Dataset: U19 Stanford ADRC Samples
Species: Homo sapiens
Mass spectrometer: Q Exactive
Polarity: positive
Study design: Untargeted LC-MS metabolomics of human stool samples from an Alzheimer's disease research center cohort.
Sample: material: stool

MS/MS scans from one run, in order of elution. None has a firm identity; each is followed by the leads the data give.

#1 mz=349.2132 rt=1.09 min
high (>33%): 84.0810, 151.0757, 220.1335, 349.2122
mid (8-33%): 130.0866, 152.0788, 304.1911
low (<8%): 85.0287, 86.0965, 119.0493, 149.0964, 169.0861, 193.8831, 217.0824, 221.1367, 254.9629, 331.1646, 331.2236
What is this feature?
Ion formula probably C19H29N2O4+. Another ion of the same compound would help confirm this.
Peak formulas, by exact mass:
349.2122 = C19H29N2O4+ precursor
304.1911 = C18H26NO3+ loss of CH3NO
220.1335 = C13H18NO2+
169.0861 = C9H13O3+
151.0757 = C9H11O2+
149.0964 = C10H13O+
130.0866 = C6H12NO2+
119.0493 = C8H7O+
86.0965 = C5H12N+
85.0287 = C4H5O2+
84.0810 = C5H10N+

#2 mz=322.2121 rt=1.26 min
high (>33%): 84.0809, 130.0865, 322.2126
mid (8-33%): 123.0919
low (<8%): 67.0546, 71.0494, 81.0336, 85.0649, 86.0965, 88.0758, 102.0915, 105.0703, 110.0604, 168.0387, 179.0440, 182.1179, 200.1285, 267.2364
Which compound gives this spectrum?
Ion formula probably C17H28N3O3+.
Peak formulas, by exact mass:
322.2126 = C17H28N3O3+ precursor
200.1285 = C10H18NO3+
182.1179 = C10H16NO2+
130.0865 = C6H12NO2+
123.0919 = C7H11N2+
110.0604 = C6H8NO+
102.0915 = C5H12NO+
88.0758 = C4H10NO+
86.0965 = C5H12N+
85.0649 = C5H9O+
84.0809 = C5H10N+
81.0336 = C5H5O+
71.0494 = C4H7O+
67.0546 = C5H7+

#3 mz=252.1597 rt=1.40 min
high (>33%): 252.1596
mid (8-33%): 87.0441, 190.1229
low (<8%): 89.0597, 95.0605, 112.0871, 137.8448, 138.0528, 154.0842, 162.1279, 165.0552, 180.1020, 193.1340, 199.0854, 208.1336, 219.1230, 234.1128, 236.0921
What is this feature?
Ion formula probably C14H22NO3+.
Peak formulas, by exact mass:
252.1596 = C14H22NO3+ precursor
208.1336 = C12H18NO2+ loss of C2H4O
190.1229 = C12H16NO+ loss of C2H6O2
180.1020 = C10H14NO2+ loss of C4H8O
165.0552 = C9H9O3+ loss of C5H13N
162.1279 = C11H16N+ loss of C3H6O3
87.0441 = C4H7O2+

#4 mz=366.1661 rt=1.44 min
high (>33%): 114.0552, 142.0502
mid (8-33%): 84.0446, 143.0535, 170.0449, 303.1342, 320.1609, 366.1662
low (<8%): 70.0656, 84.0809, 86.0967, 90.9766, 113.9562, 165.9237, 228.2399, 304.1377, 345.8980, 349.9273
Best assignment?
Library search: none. Candidate ion formulas, none certain: C17H24N3O6+ 0.90. If right, neutral C17H23N3O6, [M+H]+. If C17H24N3O6+: fragments: 320.1609 C16H22N3O4+, 303.1342 C16H19N2O4+, 170.0449 C7H8NO4+, 142.0502 C6H8NO3+, 114.0552 C5H8NO2+, 86.0967 C5H12N+, 84.0809 C5H10N+, 84.0446 C4H6NO+, 70.0656 C4H8N+. Precursor loses CH2O2 to 320.1609.

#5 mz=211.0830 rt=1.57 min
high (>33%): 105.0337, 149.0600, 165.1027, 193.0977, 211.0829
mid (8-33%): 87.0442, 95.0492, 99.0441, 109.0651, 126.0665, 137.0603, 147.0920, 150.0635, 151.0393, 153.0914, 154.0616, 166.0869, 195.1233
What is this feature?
Ion formula probably C8H11N4O3+. A better scan would help confirm this.

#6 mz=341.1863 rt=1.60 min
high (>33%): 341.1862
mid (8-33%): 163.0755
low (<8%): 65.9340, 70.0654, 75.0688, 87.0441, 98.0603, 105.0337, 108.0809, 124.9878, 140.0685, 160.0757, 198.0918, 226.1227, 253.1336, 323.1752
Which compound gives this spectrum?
Tentatively 3-hydroxyquinidine, C=CC1(O)CN2CCC1CC2C(O)c1ccnc2ccc(OC)cc12 (C20H24N2O3, [M+H]+).
Chance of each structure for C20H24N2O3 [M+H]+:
0.62 3-hydroxyquinidine, C=CC1(O)CN2CCC1CC2C(O)c1ccnc2ccc(OC)cc12
0.06 Quinine N-Oxide, C=CC1C[N+]2([O-])CCC1CC2C(O)c1ccnc2ccc(OC)cc12
0.03 C=CC1C2CCN(C1O)C(C(O)c1ccnc3ccc(OC)cc13)C2
0.29 other
Peak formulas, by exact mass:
341.1862 = C20H25N2O3+ precursor
323.1752 = C20H23N2O2+ loss of H2O
253.1336 = C16H17N2O+ loss of C4H8O2
226.1227 = C15H16NO+
198.0918 = C13H12NO+
163.0755 = C10H11O2+
160.0757 = C10H10NO+
108.0809 = C7H10N+
105.0337 = C7H5O+
98.0603 = C5H8NO+
87.0441 = C4H7O2+
70.0654 = C4H8N+

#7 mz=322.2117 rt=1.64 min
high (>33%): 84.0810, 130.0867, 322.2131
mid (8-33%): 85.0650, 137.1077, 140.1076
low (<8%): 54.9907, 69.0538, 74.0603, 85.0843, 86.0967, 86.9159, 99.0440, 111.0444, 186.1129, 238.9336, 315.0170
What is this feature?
Ion formula probably C17H28N3O3+.
Peak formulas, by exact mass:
322.2131 = C17H28N3O3+ precursor
186.1129 = C9H16NO3+
140.1076 = C8H14NO+
137.1077 = C8H13N2+
130.0867 = C6H12NO2+
111.0444 = C6H7O2+
99.0440 = C5H7O2+
86.0967 = C5H12N+
85.0650 = C5H9O+
84.0810 = C5H10N+
74.0603 = C3H8NO+

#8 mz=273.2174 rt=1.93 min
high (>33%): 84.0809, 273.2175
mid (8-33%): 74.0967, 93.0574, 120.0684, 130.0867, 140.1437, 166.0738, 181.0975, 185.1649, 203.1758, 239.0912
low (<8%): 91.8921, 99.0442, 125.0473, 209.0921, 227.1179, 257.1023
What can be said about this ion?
[M+H]+ of C14H28N2O3; a weak lead is Lys-C8:0, CCCCCCCC(=O)NC(CCCCN)C(=O)O or something close to it. Class: Carboxylic acids and derivatives.
Chance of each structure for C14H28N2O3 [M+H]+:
0.10 Lys-C8:0, CCCCCCCC(=O)NC(CCCCN)C(=O)O
0.05 CC(C)CCCCC(=O)NC(CCCCN)C(=O)O (in silico)
0.04 N(6)-(Octanoyl)lysine, CCCCCCCC(=O)NCCCCC(N)C(=O)O
0.81 other
Peak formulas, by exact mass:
273.2175 = C14H29N2O3+ precursor
203.1758 = C10H23N2O2+ loss of C4H6O
185.1649 = C10H21N2O+ loss of C4H8O2
140.1437 = C9H18N+
130.0867 = C6H12NO2+
125.0473 = C6H7NO2+•
120.0684 = C7H8N2+•
99.0442 = C5H7O2+
93.0574 = C6H7N+•
84.0809 = C5H10N+
74.0967 = C4H12N+

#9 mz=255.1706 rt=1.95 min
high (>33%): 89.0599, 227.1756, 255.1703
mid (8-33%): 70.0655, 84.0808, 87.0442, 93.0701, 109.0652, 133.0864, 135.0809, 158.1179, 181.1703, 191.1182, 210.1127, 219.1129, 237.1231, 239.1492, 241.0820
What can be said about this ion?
Ion formula probably C13H23N2O3+.
Peak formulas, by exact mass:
255.1703 = C13H23N2O3+ precursor
227.1756 = C12H23N2O2+ loss of CO
210.1127 = C11H16NO3+ loss of C2H7N
191.1182 = C11H15N2O+ loss of C2H8O2
181.1703 = C11H21N2+ loss of C2H2O3
158.1179 = C8H16NO2+ loss of C5H7NO
135.0809 = C9H11O+
109.0652 = C7H9O+
93.0701 = C7H9+
87.0442 = C4H7O2+
84.0808 = C5H10N+
70.0655 = C4H8N+

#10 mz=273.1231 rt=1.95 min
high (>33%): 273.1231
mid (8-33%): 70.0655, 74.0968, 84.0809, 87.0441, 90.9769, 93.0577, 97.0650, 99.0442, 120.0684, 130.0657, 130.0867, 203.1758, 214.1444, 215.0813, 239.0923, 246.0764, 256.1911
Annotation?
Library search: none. Formula: undetermined. Low-mass fragments fit 130.0867 C6H12NO2+, 130.0657 C9H8N+, 99.0442 C5H7O2+, 97.0650 C6H9O+, 87.0441 C4H7O2+, 84.0809 C5H10N+, 74.0968 C4H12N+, 70.0655 C4H8N+.

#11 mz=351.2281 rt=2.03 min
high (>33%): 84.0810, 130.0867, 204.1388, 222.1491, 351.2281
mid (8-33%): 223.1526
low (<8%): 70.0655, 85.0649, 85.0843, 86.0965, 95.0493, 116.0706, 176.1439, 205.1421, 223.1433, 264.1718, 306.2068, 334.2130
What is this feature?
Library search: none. Candidate ion formulas, none certain: C19H31N2O4+ 0.61. If right, neutral C19H30N2O4, [M+H]+. If C19H31N2O4+: fragments: 306.2068 C18H28NO3+, 222.1491 C13H20NO2+, 204.1388 C13H18NO+, 130.0867 C6H12NO2+, 116.0706 C5H10NO2+, 86.0965 C5H12N+, 85.0649 C5H9O+, 84.0810 C5H10N+.

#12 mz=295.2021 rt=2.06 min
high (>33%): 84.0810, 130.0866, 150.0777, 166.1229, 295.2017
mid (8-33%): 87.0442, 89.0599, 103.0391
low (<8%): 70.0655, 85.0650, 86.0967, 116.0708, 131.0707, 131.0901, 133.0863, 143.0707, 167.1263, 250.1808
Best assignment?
Ion formula probably C16H27N2O3+.
Peak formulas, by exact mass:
295.2017 = C16H27N2O3+ precursor
166.1229 = C10H16NO+
130.0866 = C6H12NO2+
116.0708 = C5H10NO2+
103.0391 = C4H7O3+
87.0442 = C4H7O2+
85.0650 = C5H9O+
84.0810 = C5H10N+
70.0655 = C4H8N+

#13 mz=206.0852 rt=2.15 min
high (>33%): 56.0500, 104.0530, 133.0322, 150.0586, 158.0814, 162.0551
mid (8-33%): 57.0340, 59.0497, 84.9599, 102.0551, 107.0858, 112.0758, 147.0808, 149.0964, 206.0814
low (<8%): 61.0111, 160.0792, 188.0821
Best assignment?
Likely N-propanoyl-methionine, CCC(=O)NC(CCSC)C(=O)O (C8H15NO3S, [M+H]+). Class: Carboxylic acids and derivatives.
Chance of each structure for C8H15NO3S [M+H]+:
0.73 N-propanoyl-methionine, CCC(=O)NC(CCSC)C(=O)O
0.27 other
Peak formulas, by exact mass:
160.0792 = C7H14NOS+ loss of CH2O2
158.0814 = C7H12NO3+ loss of CH4S
150.0586 = C5H12NO2S+ (*NC(CCSC)C(=O)O)
133.0322 = C5H9O2S+ (*C(CCSC)C(=O)O)
112.0758 = C6H10NO+ loss of C2H6O2S
107.0858 = C8H11+ loss of H5NO3S
104.0530 = C4H10NS+
102.0551 = C4H8NO2+
61.0111 = C2H5S+
59.0497 = C3H7O+
57.0340 = C3H5O+
56.0500 = C3H6N+

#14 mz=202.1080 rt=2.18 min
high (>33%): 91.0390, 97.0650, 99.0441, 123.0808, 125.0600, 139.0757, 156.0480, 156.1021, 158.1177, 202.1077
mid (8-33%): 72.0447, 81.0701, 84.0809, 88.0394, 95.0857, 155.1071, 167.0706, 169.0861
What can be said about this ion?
Ion formula probably C9H16NO4+.
Peak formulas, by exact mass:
202.1077 = C9H16NO4+ precursor
167.0706 = C9H11O3+ loss of H2O + NH3
158.1177 = C8H16NO2+ loss of CO2
156.1021 = C8H14NO2+ loss of CH2O2
139.0757 = C8H11O2+ loss of CH5NO2
125.0600 = C7H9O2+ loss of C2H7NO2
123.0808 = C8H11O+ loss of CH5NO3
99.0441 = C5H7O2+
97.0650 = C6H9O+
95.0857 = C7H11+
91.0390 = C3H7O3+
88.0394 = C3H6NO2+
84.0809 = C5H10N+
81.0701 = C6H9+
72.0447 = C3H6NO+

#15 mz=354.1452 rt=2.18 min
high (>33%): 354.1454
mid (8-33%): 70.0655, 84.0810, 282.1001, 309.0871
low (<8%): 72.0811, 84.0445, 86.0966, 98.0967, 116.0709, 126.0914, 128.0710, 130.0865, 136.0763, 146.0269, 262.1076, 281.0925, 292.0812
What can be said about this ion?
Ion formula probably C19H20N3O4+.
Peak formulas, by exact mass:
354.1454 = C19H20N3O4+ precursor
309.0871 = C17H13N2O4+ loss of C2H7N
282.1001 = C16H14N2O3+•
281.0925 = C16H13N2O3+ loss of C3H7NO
262.1076 = C14H16NO4+ loss of C5H4N2
136.0763 = C8H10NO+
130.0865 = C6H12NO2+
128.0710 = C6H10NO2+
126.0914 = C7H12NO+
116.0709 = C5H10NO2+
98.0967 = C6H12N+
86.0966 = C5H12N+
84.0810 = C5H10N+
84.0445 = C4H6NO+
72.0811 = C4H10N+
70.0655 = C4H8N+

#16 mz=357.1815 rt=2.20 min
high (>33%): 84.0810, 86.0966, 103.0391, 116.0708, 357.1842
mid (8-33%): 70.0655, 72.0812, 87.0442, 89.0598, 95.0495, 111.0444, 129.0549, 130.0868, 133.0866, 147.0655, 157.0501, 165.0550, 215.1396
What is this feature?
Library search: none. Candidate ion formulas, none certain: C20H25N2O4+ 0.83. If right, neutral C20H24N2O4, [M+H]+. If C20H25N2O4+: assigned ions: 215.1396 C10H19N2O3+, 165.0550 C9H9O3+, 157.0501 C7H9O4+, 147.0655 C6H11O4+, 130.0868 C6H12NO2+, 129.0549 C6H9O3+, 116.0708 C5H10NO2+, 111.0444 C6H7O2+, 103.0391 C4H7O3+, 95.0495 C6H7O+, 87.0442 C4H7O2+, 86.0966 C5H12N+, 84.0810 C5H10N+, 72.0812 C4H10N+, 70.0655 C4H8N+.

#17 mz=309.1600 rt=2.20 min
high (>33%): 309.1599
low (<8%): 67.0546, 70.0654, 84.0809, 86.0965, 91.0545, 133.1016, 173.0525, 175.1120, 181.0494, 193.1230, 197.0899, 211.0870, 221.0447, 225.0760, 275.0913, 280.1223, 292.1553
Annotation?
Ion formula probably C19H21N2O2+. A better scan would help confirm this.
Peak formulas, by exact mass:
309.1599 = C19H21N2O2+ precursor
211.0870 = C13H11N2O+ loss of C6H10O
193.1230 = C12H17O2+
175.1120 = C12H15O+
133.1016 = C10H13+
91.0545 = C7H7+
86.0965 = C5H12N+
84.0809 = C5H10N+
70.0654 = C4H8N+
67.0546 = C5H7+

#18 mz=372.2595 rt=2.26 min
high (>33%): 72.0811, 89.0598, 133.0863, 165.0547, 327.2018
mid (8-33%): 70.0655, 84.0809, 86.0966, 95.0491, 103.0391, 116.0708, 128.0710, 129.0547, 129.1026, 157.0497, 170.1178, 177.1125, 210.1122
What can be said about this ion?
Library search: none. Formula: undetermined. Precursor loses C2H7N to 327.2018. Low-mass fragments fit 170.1178 C9H16NO2+, 157.0497 C7H9O4+, 133.0863 C6H13O3+, 129.1026 C6H13N2O+, 129.0547 C6H9O3+, 128.0710 C6H10NO2+, 116.0708 C5H10NO2+, 103.0391 C4H7O3+, 95.0491 C6H7O+, 89.0598 C4H9O2+, 86.0966 C5H12N+, 84.0809 C5H10N+, 72.0811 C4H10N+, 70.0655 C4H8N+.

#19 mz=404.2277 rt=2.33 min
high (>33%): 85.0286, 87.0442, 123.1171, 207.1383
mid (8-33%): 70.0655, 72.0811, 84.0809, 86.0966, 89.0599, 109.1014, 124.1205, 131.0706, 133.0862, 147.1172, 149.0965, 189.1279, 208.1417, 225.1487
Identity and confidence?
[M+NH4]+ of C19H30O8; a weak lead is CC(=O)C=C(O)C1=C(C)CC(OC2OC(CO)C(O)C(O)C2O)CC1(C)C or something close to it. Class: Prenol lipids.
Chance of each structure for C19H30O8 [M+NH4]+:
0.30 CC(=O)C=C(O)C1=C(C)CC(OC2OC(CO)C(O)C(O)C2O)CC1(C)C
0.05 CC(=O)C=CC12OC1(C)CC(OC1OC(CO)C(O)C(O)C1O)CC2(C)C
0.04 Citroside A, CC(=O)C=C=C1C(C)(C)CC(O)CC1(C)OC1OC(CO)C(O)C(O)C1O
0.61 other
Peak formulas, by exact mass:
225.1487 = C13H21O3+
207.1383 = C13H19O2+
189.1279 = C13H17O+
149.0965 = C10H13O+
147.1172 = C11H15+
133.0862 = C6H13O3+
131.0706 = C6H11O3+
123.1171 = C9H15+
109.1014 = C8H13+
89.0599 = C4H9O2+
87.0442 = C4H7O2+
85.0286 = C4H5O2+

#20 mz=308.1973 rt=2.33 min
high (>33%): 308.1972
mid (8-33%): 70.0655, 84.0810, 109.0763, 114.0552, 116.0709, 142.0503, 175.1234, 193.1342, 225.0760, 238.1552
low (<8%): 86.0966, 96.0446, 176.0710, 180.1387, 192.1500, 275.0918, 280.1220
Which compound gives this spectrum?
Composition C16H26N3O3+; not identified further. A better scan would help confirm this.
Peak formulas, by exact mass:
308.1972 = C16H26N3O3+ precursor
238.1552 = C12H20N3O2+ loss of C4H6O
193.1342 = C11H17N2O+
192.1500 = C11H18N3+
180.1387 = C11H18NO+
176.0710 = C10H10NO2+
175.1234 = C11H15N2+
142.0503 = C6H8NO3+
116.0709 = C5H10NO2+
114.0552 = C5H8NO2+
109.0763 = C6H9N2+
96.0446 = C5H6NO+
86.0966 = C5H12N+
84.0810 = C5H10N+
70.0655 = C4H8N+

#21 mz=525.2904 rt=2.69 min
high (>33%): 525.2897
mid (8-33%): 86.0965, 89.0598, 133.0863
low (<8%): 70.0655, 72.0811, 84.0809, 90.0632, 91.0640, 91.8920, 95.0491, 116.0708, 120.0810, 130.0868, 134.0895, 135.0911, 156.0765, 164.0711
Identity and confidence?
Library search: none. Formula: undetermined. Low-mass fragments fit 156.0765 C6H10N3O2+, 133.0863 C6H13O3+, 130.0868 C6H12NO2+, 120.0810 C8H10N+, 116.0708 C5H10NO2+, 95.0491 C6H7O+, 89.0598 C4H9O2+, 86.0965 C5H12N+, 84.0809 C5H10N+, 72.0811 C4H10N+, 70.0655 C4H8N+.

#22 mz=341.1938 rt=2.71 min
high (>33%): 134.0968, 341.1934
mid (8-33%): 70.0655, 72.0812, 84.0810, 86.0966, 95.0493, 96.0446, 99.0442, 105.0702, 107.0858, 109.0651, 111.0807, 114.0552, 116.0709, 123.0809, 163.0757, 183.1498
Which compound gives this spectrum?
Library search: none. Formula: undetermined. Low-mass fragments fit 134.0968 C9H12N+, 123.0809 C8H11O+, 116.0709 C5H10NO2+, 114.0552 C5H8NO2+, 111.0807 C7H11O+, 109.0651 C7H9O+, 107.0858 C8H11+, 105.0702 C8H9+, 99.0442 C5H7O2+, 96.0446 C5H6NO+, 95.0493 C6H7O+, 86.0966 C5H12N+, 84.0810 C5H10N+, 72.0812 C4H10N+, 70.0655 C4H8N+.

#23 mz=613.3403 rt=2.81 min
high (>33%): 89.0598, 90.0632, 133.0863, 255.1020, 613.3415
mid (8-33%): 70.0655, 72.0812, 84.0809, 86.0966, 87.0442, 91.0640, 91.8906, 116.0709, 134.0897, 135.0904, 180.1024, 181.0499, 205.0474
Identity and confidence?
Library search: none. Formula: undetermined. Low-mass fragments fit 133.0863 C6H13O3+, 116.0709 C5H10NO2+, 89.0598 C4H9O2+, 87.0442 C4H7O2+, 86.0966 C5H12N+, 84.0809 C5H10N+, 72.0812 C4H10N+, 70.0655 C4H8N+.

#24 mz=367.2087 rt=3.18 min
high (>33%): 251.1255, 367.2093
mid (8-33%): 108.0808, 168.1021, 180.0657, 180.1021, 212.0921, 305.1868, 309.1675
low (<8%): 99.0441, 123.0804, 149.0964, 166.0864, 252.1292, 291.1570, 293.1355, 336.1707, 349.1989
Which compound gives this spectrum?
Ion formula probably C18H32NaO6+. A better scan would help confirm this.

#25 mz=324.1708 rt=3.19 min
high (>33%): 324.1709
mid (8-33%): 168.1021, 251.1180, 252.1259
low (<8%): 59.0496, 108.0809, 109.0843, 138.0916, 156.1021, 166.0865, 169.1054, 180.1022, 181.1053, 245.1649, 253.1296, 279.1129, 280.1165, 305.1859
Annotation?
Likely formula C19H21N3O2 ([M+H]+, ion C19H22N3O2+). Class: Azoles.
Chance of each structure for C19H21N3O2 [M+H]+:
0.18 COc1ccc(-c2nc3ccc(C)cn3c2CC(=O)N(C)C)cc1
0.04 Cc1ccc(-c2[nH]c3cc(=O)c(C)cn3c2CC(=O)N(C)C)cc1
0.78 other
Peak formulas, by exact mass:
324.1709 = C19H22N3O2+ precursor
279.1129 = C17H15N2O2+ loss of C2H7N
252.1259 = C16H16N2O+•
251.1180 = C16H15N2O+ loss of C3H7NO
180.1022 = C10H14NO2+
168.1021 = C9H14NO2+
166.0865 = C9H12NO2+
156.1021 = C8H14NO2+
138.0916 = C8H12NO+
108.0809 = C7H10N+
59.0496 = C3H7O+
